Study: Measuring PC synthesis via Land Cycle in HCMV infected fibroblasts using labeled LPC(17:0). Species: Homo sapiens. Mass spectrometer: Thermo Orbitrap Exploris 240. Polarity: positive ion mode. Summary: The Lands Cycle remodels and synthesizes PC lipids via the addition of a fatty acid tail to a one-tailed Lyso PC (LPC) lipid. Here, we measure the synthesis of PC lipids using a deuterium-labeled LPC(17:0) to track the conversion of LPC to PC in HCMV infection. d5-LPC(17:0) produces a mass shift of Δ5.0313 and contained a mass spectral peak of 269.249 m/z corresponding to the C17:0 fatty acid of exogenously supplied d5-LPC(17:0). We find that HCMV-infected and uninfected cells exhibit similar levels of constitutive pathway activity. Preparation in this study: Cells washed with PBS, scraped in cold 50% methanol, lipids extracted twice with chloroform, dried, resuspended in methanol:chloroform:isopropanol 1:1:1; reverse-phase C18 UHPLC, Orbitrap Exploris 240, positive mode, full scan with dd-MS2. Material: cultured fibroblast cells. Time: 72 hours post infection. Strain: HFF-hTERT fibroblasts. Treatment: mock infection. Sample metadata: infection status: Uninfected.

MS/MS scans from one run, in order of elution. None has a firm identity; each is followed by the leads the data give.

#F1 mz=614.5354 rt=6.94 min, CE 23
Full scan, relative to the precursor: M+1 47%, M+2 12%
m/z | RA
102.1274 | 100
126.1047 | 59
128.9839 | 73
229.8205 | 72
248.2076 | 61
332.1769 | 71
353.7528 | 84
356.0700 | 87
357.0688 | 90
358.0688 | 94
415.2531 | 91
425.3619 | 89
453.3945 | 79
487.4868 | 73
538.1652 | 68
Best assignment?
Tentative composition C36H72NO6+. Much of the strong signal is not assigned to this ion.

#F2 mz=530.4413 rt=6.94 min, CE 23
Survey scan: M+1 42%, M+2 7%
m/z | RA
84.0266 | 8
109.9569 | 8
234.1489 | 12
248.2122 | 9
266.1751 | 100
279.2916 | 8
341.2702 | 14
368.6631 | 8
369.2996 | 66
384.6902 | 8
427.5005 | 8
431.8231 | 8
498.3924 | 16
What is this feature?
Tentative composition C30H60NO6+.
Assigned peaks: 234.1489 C14H20NO2+ | 266.1751 C15H24NO3+ | 369.2996 C22H41O4+

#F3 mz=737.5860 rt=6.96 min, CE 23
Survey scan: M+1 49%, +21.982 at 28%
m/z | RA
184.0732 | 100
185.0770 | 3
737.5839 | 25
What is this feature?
A weak lead: PC O-32:0;O, C40H82NO8P, [M+H]+. What was isolated is the M+1 isotope of that ion.

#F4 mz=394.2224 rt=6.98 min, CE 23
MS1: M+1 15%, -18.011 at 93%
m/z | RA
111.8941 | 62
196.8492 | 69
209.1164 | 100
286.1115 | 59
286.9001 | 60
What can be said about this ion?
Tentative composition C21H32NO6+.

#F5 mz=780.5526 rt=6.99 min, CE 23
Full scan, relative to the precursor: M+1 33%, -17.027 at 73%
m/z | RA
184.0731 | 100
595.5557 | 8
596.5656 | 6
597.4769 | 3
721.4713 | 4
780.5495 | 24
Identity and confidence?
Tentative composition C42H80NNaO8P+. This ion alone may not settle the call.

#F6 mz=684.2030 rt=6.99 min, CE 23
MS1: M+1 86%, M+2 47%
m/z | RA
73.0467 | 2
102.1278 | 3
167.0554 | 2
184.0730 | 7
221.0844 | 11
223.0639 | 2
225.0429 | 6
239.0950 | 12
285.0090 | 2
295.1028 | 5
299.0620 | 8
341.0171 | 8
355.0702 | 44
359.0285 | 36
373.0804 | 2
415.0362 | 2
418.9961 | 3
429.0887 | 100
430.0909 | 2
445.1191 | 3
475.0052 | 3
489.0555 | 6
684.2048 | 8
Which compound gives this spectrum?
Likely siloxane background ion.

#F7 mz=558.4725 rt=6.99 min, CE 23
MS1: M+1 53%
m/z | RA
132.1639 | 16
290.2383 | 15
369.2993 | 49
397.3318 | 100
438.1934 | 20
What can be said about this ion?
Tentative composition C32H64NO6+.
Assigned peaks: 369.2993 C22H41O4+ | 397.3318 C24H45O4+

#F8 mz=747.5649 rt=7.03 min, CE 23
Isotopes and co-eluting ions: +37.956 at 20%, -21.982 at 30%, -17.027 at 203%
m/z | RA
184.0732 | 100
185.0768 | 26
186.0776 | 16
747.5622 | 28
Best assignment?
A weak lead: PC 32:2, C40H76NO8P, [M+NH4]+. This ion alone may not settle the call.
Assigned peaks: 184.0732 C5H15NO4P+ | 747.5622 precursor

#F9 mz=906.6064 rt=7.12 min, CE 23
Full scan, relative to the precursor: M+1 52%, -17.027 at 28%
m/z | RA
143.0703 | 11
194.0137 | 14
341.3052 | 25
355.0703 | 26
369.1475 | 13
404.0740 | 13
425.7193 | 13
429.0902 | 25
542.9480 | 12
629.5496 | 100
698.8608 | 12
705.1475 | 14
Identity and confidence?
Tentative composition C47H89NO13P+.
Assigned peaks: 143.0703 C7H11O3+ | 341.3052 C21H41O3+ | 369.1475 C25H21O3+ | 404.0740 C15H19NO10P+ | 629.5496 C41H73O4+

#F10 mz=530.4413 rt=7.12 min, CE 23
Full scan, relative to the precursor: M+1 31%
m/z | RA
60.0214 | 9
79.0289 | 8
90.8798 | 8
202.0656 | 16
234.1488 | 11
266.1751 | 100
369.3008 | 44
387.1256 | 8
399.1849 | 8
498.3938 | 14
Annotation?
Tentative composition C30H60NO6+.
Assigned peaks: 234.1488 C14H20NO2+ | 266.1751 C15H24NO3+ | 369.3008 C22H41O4+

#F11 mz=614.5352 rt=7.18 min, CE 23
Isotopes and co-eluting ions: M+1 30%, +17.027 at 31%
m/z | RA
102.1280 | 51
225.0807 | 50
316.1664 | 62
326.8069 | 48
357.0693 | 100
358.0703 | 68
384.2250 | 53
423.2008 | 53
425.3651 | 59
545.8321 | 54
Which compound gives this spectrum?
Tentative composition C36H72NO6+. A better scan would help confirm this.

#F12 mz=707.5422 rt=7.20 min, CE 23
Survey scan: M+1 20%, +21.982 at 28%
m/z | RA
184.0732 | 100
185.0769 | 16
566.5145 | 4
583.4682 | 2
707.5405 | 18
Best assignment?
Likely the lipid PC 30:0 (C38H76NO8P, [M+H]+). What was isolated is the M+1 isotope of that ion.

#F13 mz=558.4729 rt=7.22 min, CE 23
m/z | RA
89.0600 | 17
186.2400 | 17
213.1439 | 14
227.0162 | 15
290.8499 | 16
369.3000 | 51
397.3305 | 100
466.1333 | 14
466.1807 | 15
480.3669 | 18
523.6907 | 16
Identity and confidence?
Tentative composition C32H64NO6+.
Assigned peaks: 369.3000 C22H41O4+ | 397.3305 C24H45O4+

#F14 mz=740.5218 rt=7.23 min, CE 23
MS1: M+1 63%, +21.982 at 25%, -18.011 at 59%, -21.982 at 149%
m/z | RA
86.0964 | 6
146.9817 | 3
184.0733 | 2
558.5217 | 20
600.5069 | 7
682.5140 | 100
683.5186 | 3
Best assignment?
Tentative composition C41H75NO8P+. The call may need more than this one scan.

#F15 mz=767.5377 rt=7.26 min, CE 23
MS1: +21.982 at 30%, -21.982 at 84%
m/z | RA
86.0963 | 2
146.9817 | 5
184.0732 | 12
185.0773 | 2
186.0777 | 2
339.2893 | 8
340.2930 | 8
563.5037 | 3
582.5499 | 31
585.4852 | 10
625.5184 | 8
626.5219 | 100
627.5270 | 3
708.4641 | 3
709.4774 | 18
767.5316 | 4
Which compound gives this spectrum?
Tentative composition C41H78NNaO8P+. What was isolated is the M+1 isotope of that ion.

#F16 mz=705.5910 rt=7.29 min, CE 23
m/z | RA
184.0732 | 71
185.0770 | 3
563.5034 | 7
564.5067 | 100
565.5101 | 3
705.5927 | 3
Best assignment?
The ion is C39H82N2O6P+. The spectrum may be mixed.
